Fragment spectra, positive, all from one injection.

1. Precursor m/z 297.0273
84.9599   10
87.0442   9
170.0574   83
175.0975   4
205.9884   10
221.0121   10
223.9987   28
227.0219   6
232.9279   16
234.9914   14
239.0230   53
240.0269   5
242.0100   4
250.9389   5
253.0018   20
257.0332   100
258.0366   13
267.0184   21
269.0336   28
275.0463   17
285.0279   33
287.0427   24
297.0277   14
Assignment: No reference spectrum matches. Ranked ion formulas (unconfirmed): C9H13O9S+ 0.20; C12H10ClN2O5+ 0.09. Precursor loses CO to 269.0336, CH2O to 267.0184. Fragments with one fitting formula: 87.0442 C4H7O2+. Observed at 1.0 min.

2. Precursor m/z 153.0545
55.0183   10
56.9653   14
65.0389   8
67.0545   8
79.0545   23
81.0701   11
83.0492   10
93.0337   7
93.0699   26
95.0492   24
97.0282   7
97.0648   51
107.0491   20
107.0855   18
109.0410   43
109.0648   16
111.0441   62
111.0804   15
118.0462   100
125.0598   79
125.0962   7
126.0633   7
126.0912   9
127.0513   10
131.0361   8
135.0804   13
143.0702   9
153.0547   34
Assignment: The ion is C8H9O3+. (p = 1.00). Observed at 1.0 min.
Peak assignments: 153.0547: precursor; 125.0598: C7H9O2+ (CO lost); 111.0441: C6H7O2+ (C2H2O lost); 109.0648: C7H9O+ (CO2 lost); 107.0491: C7H7O+ (CH2O2 lost); 97.0648: C6H9O+ (C2O2 lost); 97.0282: C5H5O2+ (C3H4O lost); 95.0492: C6H7O+ (C2H2O2 lost); 93.0337: C6H5O+ (C2H4O2 lost); 83.0492: C5H7O+ (C3H2O2 lost); 81.0701: C6H9+ (C2O3 lost); 79.0545: C6H7+ (C2H2O3 lost); 67.0545: C5H7+ (C3H2O3 lost); 65.0389: C5H5+ (C3H4O3 lost); 55.0183: C3H3O+ (C5H6O2 lost)

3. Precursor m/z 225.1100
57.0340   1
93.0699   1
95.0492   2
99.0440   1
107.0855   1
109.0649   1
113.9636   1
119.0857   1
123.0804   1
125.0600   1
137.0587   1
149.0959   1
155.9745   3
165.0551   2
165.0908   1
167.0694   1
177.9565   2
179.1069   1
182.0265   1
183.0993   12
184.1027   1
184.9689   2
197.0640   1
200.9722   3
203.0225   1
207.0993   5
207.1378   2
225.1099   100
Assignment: Likely formula C10H18O4 ([M+Na]+, ion C10H18NaO4+). This scan alone may not settle the call. (p = 0.78). Observed at 1.0 min.
Peak assignments: 225.1099: precursor; 207.0993: C10H16NaO3+ (H2O lost); 183.0993: C8H16NaO3+ (C2H2O lost); 165.0908: C10H13O2+ (H5NaO2 lost); 149.0959: C10H13O+ (H5NaO3 lost); 137.0587: C8H9O2+ (C2H9NaO2 lost); 125.0600: C7H9O2+; 123.0804: C8H11O+; 119.0857: C9H11+; 109.0649: C7H9O+; 107.0855: C8H11+; 99.0440: C5H7O2+; 95.0492: C6H7O+; 93.0699: C7H9+; 57.0340: C3H5O+

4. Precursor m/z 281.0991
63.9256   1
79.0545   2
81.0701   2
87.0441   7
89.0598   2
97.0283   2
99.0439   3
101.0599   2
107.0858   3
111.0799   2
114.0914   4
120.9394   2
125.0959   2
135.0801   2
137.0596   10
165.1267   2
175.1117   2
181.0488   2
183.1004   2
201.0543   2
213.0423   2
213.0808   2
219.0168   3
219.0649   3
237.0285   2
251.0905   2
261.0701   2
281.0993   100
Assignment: Likely formula C10H12N6O4 ([M+H]+, ion C10H13N6O4+). This scan alone may not settle the call. (p = 0.84). Observed at 1.1 min.
Peak assignments: 281.0993: precursor; 251.0905: C9H11N6O3+ (CH2O lost); 183.1004: C8H13N3O2+•; 101.0599: C5H9O2+; 99.0439: C5H7O2+; 97.0283: C5H5O2+; 89.0598: C4H9O2+; 87.0441: C4H7O2+; 81.0701: C6H9+; 79.0545: C6H7+
Ranked candidates for C10H12N6O4 [M+H]+: 3-hydroxy-2-(7H-purin-6-ylcarbamoylamino)butanoic acid, CC(O)C(NC(=O)Nc1ncnc2nc[nH]c12)C(=O)O: 0.25; 5-(6-aminopurin-9-yl)-3,4-dihydroxyoxolane-2-carboxamide, NC(=O)C1OC(n2cnc3c(N)ncnc32)C(O)C1O: 0.04; 3-hydroxy-2-(7H-purin-2-ylcarbamoylamino)butanoic acid, CC(O)C(NC(=O)Nc1ncc2[nH]cnc2n1)C(=O)O: 0.03; other: 0.68

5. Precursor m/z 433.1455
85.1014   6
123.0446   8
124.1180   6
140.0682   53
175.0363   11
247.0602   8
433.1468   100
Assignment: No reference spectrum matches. Ranked ion formulas (unconfirmed): C15H26N2NaO11+ 0.09. Fragments with one fitting formula: 123.0446 C7H7O2+, 85.1014 C6H13+. Observed at 1.1 min.

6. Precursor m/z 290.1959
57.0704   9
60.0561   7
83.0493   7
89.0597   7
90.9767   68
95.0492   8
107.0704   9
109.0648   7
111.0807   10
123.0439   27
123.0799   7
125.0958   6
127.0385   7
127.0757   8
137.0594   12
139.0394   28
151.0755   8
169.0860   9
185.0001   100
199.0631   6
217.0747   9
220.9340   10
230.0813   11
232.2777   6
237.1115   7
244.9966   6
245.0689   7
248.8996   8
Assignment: Tentative composition C14H28NO5+. This scan alone may not settle the call. Some main peaks are unassigned, so the spectrum may be mixed. Observed at 1.1 min.

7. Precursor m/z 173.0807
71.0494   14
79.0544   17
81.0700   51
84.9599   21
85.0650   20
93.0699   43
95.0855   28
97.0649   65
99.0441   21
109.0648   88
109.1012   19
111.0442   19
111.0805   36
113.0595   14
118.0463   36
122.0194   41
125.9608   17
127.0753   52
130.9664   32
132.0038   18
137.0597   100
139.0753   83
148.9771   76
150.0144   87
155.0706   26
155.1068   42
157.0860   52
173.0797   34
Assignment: The ion is C8H13O4+. Observed at 1.1 min.

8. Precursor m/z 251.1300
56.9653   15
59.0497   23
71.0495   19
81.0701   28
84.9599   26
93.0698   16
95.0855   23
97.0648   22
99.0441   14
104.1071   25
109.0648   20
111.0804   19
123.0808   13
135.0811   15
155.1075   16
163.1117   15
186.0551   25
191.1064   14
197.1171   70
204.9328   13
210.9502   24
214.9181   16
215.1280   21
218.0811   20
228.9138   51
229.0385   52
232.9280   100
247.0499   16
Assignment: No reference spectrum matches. No confident formula. Fragments with one fitting formula: 155.1075 C9H15O2+, 135.0811 C9H11O+, 123.0808 C8H11O+, 95.0855 C7H11+, 93.0698 C7H9+, 81.0701 C6H9+, 59.0497 C3H7O+. Observed at 1.1 min.

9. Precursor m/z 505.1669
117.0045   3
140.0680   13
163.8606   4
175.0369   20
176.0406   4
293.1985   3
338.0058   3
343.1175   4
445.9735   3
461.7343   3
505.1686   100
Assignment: Tentative composition C23H30NaO11+. This scan alone may not settle the call. Observed at 1.2 min.

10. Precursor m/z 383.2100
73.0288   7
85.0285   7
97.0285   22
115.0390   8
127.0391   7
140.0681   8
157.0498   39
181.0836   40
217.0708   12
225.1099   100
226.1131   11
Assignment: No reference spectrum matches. No confident formula. Fragments with one fitting formula: 115.0390 C5H7O3+, 85.0285 C4H5O2+, 73.0288 C3H5O2+. Observed at 1.2 min.

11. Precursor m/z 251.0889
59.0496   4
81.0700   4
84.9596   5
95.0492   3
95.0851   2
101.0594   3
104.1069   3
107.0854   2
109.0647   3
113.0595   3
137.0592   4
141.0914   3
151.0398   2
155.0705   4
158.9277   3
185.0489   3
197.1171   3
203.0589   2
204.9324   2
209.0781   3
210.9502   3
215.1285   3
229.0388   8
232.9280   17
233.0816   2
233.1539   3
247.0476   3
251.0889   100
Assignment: Tentative composition C11H16NaO5+. This scan alone may not settle the call. Observed at 1.2 min.

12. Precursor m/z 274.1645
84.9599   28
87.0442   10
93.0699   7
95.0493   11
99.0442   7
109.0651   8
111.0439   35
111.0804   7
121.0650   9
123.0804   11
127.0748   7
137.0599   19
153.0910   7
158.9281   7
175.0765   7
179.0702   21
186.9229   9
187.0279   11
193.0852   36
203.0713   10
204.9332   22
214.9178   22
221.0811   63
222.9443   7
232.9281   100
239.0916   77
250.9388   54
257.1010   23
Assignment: Tentative composition C13H24NO5+. Some main peaks are unassigned, so the spectrum may be mixed. Observed at 1.3 min.

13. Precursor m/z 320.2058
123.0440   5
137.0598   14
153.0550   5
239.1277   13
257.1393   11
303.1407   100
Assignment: Tentative composition C15H30NO6+. This scan alone may not settle the call. Some main peaks are unassigned, so the spectrum may be mixed. Observed at 1.3 min.

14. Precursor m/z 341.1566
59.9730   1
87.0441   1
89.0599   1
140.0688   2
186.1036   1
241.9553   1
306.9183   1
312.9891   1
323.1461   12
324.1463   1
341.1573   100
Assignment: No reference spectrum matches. No confident formula. Precursor loses H2O to 323.1461. Fragments with one fitting formula: 89.0599 C4H9O2+, 87.0441 C4H7O2+. Observed at 1.4 min.

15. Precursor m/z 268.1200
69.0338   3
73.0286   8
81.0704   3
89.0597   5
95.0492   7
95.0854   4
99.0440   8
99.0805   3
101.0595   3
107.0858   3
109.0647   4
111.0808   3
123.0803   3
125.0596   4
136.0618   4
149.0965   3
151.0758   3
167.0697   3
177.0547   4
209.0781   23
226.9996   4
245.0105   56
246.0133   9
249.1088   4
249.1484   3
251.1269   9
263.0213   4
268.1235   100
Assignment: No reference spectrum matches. No confident formula. Fragments with one fitting formula: 107.0858 C8H11+, 95.0854 C7H11+, 89.0597 C4H9O2+, 81.0704 C6H9+, 73.0286 C3H5O2+. Observed at 1.4 min.

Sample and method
Organism: Homo sapiens
Mass spectrometer: Q Exactive
Material: arm skin swab
Time: day 5
Extract: ethanol-water (9:1)
Method: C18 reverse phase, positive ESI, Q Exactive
